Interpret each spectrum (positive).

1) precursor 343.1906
> [163.0753,1000] (C10H11O2+)
> [105.0331,275] (C7H5O+)
> [211.1329,130] (C12H19O3+)
> [293.2108,111]
> [325.2020,111]
> [164.0784,106]
> [311.2270,83]
> [151.0737,73] (C9H11O2+)
> [201.0859,60]
> [289.1719,57]
> [309.2012,57]
> [267.1569,54] (C15H23O4+ (loss of C6H4))
> [153.1000,49]
> [165.0837,48]
> [237.1028,48]
> [106.0375,46]
> [183.0726,44]
> [221.1010,41]
> [208.0899,40]
> [264.1459,40]
> [293.1765,40]
> [323.0910,40]
> [105.0733,38]
> [237.1426,38]
> [247.1683,38]
> [275.2021,38]
> [149.0959,36]
> [184.1409,36]
Result: Best ion formula, uncertain: C21H27O4+. Observed at 4.3 min.

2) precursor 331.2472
> [149.0596,1000] (C9H9O2+)
> [171.1030,414]
> [189.1120,241] (C9H17O4+)
> [105.0342,185] (C7H5O+)
> [125.0954,178] (C8H13O+)
> [150.0628,89]
> [279.1914,70] (C17H27O3+ (loss of CH8O2))
> [295.1913,56]
> [172.1019,53]
> [97.1012,41] (C7H13+)
> [295.2213,40]
> [107.0846,38]
> [297.2013,38]
> [151.0613,36]
> [143.1066,35]
> [167.0718,28]
> [178.1748,26]
> [179.1022,26]
> [313.1992,26]
> [178.9926,25]
> [190.1127,25]
> [209.1303,25]
> [123.0817,24]
> [123.1168,24]
> [166.0736,24]
> [251.1950,24]
> [106.0394,23]
> [113.0638,23]
Result: [M+H]+ of C18H34O5; best candidate, uncertain: 9-(9-hydroxynonoxy)-9-oxononanoic acid, O=C(O)CCCCCCCC(=O)OCCCCCCCCCO. This scan alone may not settle the call. Observed at 4.7 min.
Ranked candidates for C18H34O5 [M+H]+: 9-(9-hydroxynonoxy)-9-oxononanoic acid, O=C(O)CCCCCCCC(=O)OCCCCCCCCCO, p=0.57; other, p=0.43

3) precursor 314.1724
> [149.0588,1000] (C9H9O2+)
> [105.0332,190] (C7H5O+)
> [150.0643,104]
> [295.2244,78]
> [279.2290,71]
> [147.1141,66] (C11H15+)
> [279.1912,63]
> [213.0444,53]
> [106.0394,52]
> [285.1468,52]
> [277.2200,47]
> [195.1326,44] (C7H19N2O4+)
> [198.1391,44]
> [303.1288,44]
> [308.1332,44]
> [296.2309,42]
> [181.0980,41] (C9H13N2O2+)
> [234.1015,41]
> [104.9550,39]
> [157.0893,39]
> [255.1024,39]
> [259.0360,39]
> [109.1000,37]
> [137.0950,37]
> [180.1094,37]
> [252.0535,37]
> [259.1256,37]
> [296.0837,37]
Result: Best ion formula, uncertain: C14H24N3O5+. The call may need more than this one scan. Observed at 5.0 min.
Ranked candidates for C14H23N3O5 [M+H]+: Thr-Pro-Pro, CC(O)C(N)C(=O)N1CCCC1C(=O)N1CCCC1C(=O)O, p=0.39; other, p=0.61

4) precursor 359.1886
> [149.0595,1000] (C9H9O2+)
> [105.0334,285] (C7H5O+)
> [150.0619,128]
> [163.0748,96] (C10H11O2+)
Result: Best ion formula, uncertain: C21H27O5+. This scan alone may not settle the call. Observed at 5.4 min.

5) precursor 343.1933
> [163.0746,1000] (C10H11O2+)
> [105.0322,546] (C7H5O+)
> [164.0777,172]
> [149.0581,141] (C9H9O2+)
> [272.0985,64]
> [197.0072,62]
> [341.1584,60]
> [162.9269,57]
> [141.9537,55]
> [177.1413,55]
> [201.0321,55]
> [204.0594,55]
> [233.0937,55]
> [280.2594,55]
> [91.0542,53] (C7H7+)
> [106.0394,53]
> [119.0482,53] (C8H7O+)
> [162.8863,53]
> [165.0784,53]
> [207.1671,53]
> [152.0819,50]
> [177.0910,50] (C11H13O2+)
> [268.2261,50]
> [326.2754,50]
> [208.8647,48]
> [105.0019,45]
> [148.9864,45]
> [163.0030,45]
Result: Best ion formula, uncertain: C21H27O4+. Observed at 5.7 min.

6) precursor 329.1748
> [149.0586,1000] (C9H9O2+)
> [163.0757,641] (C10H11O2+)
> [119.0498,342] (C8H7O+)
> [105.0329,223] (C7H5O+)
> [164.0774,121]
> [150.0602,58]
> [327.2589,51]
> [236.0840,46]
> [93.0685,42] (C7H9+)
> [155.1438,38]
> [301.1753,38]
> [120.0533,37]
> [284.0330,37]
> [312.2228,35]
> [150.9927,34]
> [191.1822,34]
> [153.0666,32]
> [181.1648,32]
> [272.2296,31]
> [103.0400,30]
> [151.1090,30]
> [154.1286,30]
> [203.0611,30]
> [209.1865,30]
> [223.1191,30]
> [279.2253,30]
> [291.2269,30]
> [91.0538,28]
Result: Best ion formula, uncertain: C20H25O4+. This scan alone may not settle the call. Observed at 5.7 min.

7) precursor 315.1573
> [149.0588,1000] (C9H9O2+)
> [105.0339,195] (C7H5O+)
> [150.0627,127]
> [263.2344,119]
> [246.2278,116]
> [97.1008,102] (C7H13+)
> [155.1067,81] (C9H15O2+)
> [106.0360,67]
> [233.0693,56]
> [109.1011,54] (C8H13+)
> [265.1545,52]
> [181.1594,48]
> [219.2101,48]
> [299.1395,48]
> [119.9888,46]
> [150.8266,46]
> [297.2375,46]
> [207.1773,44]
> [227.0503,44]
> [279.2454,44]
> [163.1451,42]
> [165.1345,42]
> [295.1947,42]
> [296.2409,42]
> [107.0901,39]
> [111.1146,39]
> [135.1163,39]
> [151.0587,39]
Result: Best ion formula, uncertain: C19H23O4+. This scan alone may not settle the call. Observed at 6.2 min.

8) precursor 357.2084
> [163.0754,1000] (C10H11O2+)
> [105.0333,391] (C7H5O+)
> [177.0898,249] (C11H13O2+)
> [119.0481,213] (C8H7O+)
> [355.2764,120]
> [178.0962,46]
> [91.0534,44] (C7H7+)
> [164.0762,44]
> [225.1192,40]
> [327.1954,37]
> [321.2776,35]
> [137.0228,34]
> [247.2377,34]
> [336.3027,33]
> [203.1689,31]
> [199.1394,30]
> [231.0916,30]
> [282.3235,30]
> [120.0520,28]
> [265.2517,28]
> [273.1260,28]
> [337.7115,28]
> [357.2033,28] (C22H29O4+ (precursor))
> [319.2237,27]
Result: C22H29O4+; most likely C22H28O4 as [M+H]+. No structure assigned. Observed at 6.4 min.

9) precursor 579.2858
> [163.0750,1000] (C10H11O2+)
> [149.0590,974] (C9H9O2+)
> [105.0335,464] (C7H5O+)
> [193.0858,283] (C11H13O3+)
> [571.9018,171]
> [572.4096,155]
> [576.4155,145]
> [194.0901,139]
> [221.1147,139] (C13H17O3+)
> [399.1422,136]
> [481.2990,122]
> [150.0614,118]
> [480.7986,118]
> [400.1401,110]
> [177.1116,96] (C8H17O4+)
> [133.0887,90]
> [164.0788,77]
> [221.1409,77]
> [341.1011,77]
> [481.8155,77]
> [295.6938,73]
> [397.2344,67] (C25H33O4+)
> [472.2968,67]
> [572.8964,67]
> [366.1516,63]
> [178.1217,57]
> [472.3660,57]
> [577.4210,57]
Result: Best ion formula, uncertain: C30H43O11+. Observed at 6.5 min.
Ranked candidates for C30H42O11 [M+H]+: O=C(OCCOCCOCCOCCOCCOCCOCCOCCOC(=O)c1ccccc1)c1ccccc1, p=0.23; other, p=0.77

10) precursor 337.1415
> [182.1294,1000]
> [109.0599,967] (C5H10NaO+)
> [165.1677,870]
> [244.1803,838]
> [97.0636,742]
> [191.1052,742]
> [149.1320,710] (C11H17+)
> [151.0978,677]
> [335.2496,645]
> [299.0432,612]
Result: Best ion formula, uncertain: C19H22NaO4+. Another ion of the same compound would help confirm this. Observed at 6.8 min.

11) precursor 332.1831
> [149.0603,1000] (C9H9O2+)
> [105.0336,288] (C7H5O+)
> [150.0620,194]
> [151.0958,105] (C6H15O4+)
> [295.2016,32]
> [293.0569,31]
> [300.1411,29]
> [191.1795,28]
> [286.2086,28]
> [309.2229,27]
> [330.0390,27]
> [133.0857,25]
> [148.9694,25]
> [209.0687,25]
> [149.1261,24]
> [151.0735,24]
> [233.0300,24]
> [293.2874,23]
> [106.0361,22]
Result: Best ion formula, uncertain: C19H26NO4+. This scan alone may not settle the call. Observed at 7.0 min.

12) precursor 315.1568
> [149.0602,1000] (C9H9O2+)
> [105.0332,340] (C7H5O+)
> [150.0646,155]
> [313.2603,128]
> [98.9750,90]
> [256.2671,79]
> [279.1622,73]
> [120.0912,68]
> [229.1072,68]
> [236.2033,68]
> [106.0383,65]
> [151.0686,62]
> [183.1076,60]
> [254.2013,60]
> [261.0976,57]
> [147.1201,54]
> [204.1506,54]
> [257.1993,54]
> [99.0798,52] (C6H11O+)
> [177.0011,52]
> [158.9950,46]
Result: Best ion formula, uncertain: C17H24NaO4+. Observed at 7.0 min.
Ranked candidates for C17H24O4 [M+Na]+: 2-octanoyloxyethyl benzoate, CCCCCCCC(=O)OCCOC(=O)c1ccccc1, p=0.19; 2-(2-ethylhexanoyloxy)ethyl benzoate, CCCCC(CC)C(=O)OCCOC(=O)c1ccccc1, p=0.05; other, p=0.76

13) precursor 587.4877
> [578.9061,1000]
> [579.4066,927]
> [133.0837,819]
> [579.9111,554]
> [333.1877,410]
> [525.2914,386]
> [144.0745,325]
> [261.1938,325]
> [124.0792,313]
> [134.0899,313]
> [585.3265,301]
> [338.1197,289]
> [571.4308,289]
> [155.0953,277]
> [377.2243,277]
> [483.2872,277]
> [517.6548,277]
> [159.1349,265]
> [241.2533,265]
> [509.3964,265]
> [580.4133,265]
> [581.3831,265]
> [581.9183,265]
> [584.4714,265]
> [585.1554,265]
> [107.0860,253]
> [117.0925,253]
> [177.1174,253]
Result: Best ion formula, uncertain: C34H67O7+. This scan alone may not settle the call. Observed at 7.1 min.

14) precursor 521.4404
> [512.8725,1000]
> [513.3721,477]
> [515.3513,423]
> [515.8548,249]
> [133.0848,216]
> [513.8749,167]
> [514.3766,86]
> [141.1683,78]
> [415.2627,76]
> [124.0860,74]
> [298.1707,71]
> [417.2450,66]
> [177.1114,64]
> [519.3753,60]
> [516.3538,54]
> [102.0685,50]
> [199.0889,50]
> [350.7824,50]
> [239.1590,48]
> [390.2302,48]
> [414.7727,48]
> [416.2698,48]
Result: Best ion formula, uncertain: C29H61O7+. Observed at 7.1 min.

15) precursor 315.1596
> [149.0585,1000] (C9H9O2+)
> [105.0335,246] (C7H5O+)
> [106.0373,122]
> [115.9659,87]
> [150.0656,87]
> [107.0841,69]
> [223.2083,65]
> [265.2422,62]
> [175.9315,59]
> [278.2130,59]
> [279.1605,50] (C16H23O4+ (loss of CHNa))
Result: Best ion formula, uncertain: C17H24NaO4+. Observed at 7.5 min.
Ranked candidates for C17H24O4 [M+Na]+: 2-octanoyloxyethyl benzoate, CCCCCCCC(=O)OCCOC(=O)c1ccccc1, p=0.19; 2-(2-ethylhexanoyloxy)ethyl benzoate, CCCCC(CC)C(=O)OCCOC(=O)c1ccccc1, p=0.05; other, p=0.76

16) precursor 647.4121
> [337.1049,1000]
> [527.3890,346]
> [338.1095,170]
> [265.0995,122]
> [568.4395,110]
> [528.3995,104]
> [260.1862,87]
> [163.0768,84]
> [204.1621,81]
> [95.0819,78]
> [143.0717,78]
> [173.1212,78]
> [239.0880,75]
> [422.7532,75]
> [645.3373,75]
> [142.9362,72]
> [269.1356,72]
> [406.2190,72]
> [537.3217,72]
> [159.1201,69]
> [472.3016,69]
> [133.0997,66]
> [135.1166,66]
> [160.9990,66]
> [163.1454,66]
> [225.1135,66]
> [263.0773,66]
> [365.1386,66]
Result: Best ion formula, uncertain: C32H64KO10+. Another ion of the same compound would help confirm this. Observed at 7.6 min.

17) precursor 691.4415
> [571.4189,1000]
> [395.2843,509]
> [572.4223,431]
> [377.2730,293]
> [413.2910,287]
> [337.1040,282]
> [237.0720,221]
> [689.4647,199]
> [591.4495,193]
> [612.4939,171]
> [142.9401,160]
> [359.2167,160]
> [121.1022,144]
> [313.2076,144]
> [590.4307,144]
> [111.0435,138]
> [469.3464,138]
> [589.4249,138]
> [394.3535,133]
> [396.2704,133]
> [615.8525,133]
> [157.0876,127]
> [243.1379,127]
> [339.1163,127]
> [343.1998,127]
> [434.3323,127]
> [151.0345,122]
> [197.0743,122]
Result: Best ion formula, uncertain: C34H68KO11+. Another ion of the same compound would help confirm this. Observed at 7.6 min.

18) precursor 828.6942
> [309.2793,1000] (C20H37O2+)
> [310.2816,324]
> [173.1514,291] (C10H21O2+)
> [115.1107,178] (C7H15O+)
> [475.3437,153]
> [825.5487,135]
> [302.2149,120]
> [809.6915,116]
> [301.2134,113] (C20H29O2+)
> [825.4423,113]
> [311.2828,109]
> [811.5681,109]
> [825.9614,109]
> [179.1847,105]
> [298.7479,102]
> [133.0888,98]
> [167.1129,98]
> [219.1750,98] (C15H23O+)
> [234.1757,98]
> [481.3515,98]
> [487.3170,98]
> [95.0829,91]
> [191.1796,87] (C14H23+)
> [247.1909,87] (C13H27O4+)
> [250.9216,87]
> [109.0993,84] (C8H13+)
> [123.1123,84]
> [169.0795,84]
Result: Best ion formula, uncertain: C48H94NO9+. Observed at 7.6 min.

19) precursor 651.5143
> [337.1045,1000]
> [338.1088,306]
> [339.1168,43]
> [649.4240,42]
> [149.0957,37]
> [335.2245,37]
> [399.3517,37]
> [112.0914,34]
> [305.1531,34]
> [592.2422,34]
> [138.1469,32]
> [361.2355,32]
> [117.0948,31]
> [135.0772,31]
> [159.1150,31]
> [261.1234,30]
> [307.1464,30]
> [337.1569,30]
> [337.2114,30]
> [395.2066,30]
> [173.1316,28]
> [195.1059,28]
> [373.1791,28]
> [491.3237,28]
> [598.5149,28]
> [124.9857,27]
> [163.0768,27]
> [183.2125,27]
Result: Best ion formula, uncertain: C34H71N2O9+. Another ion of the same compound would help confirm this. Observed at 8.2 min.

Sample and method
Sample origin: Homo sapiens
Instrument: maXis
Sample: material: skin swab
Study: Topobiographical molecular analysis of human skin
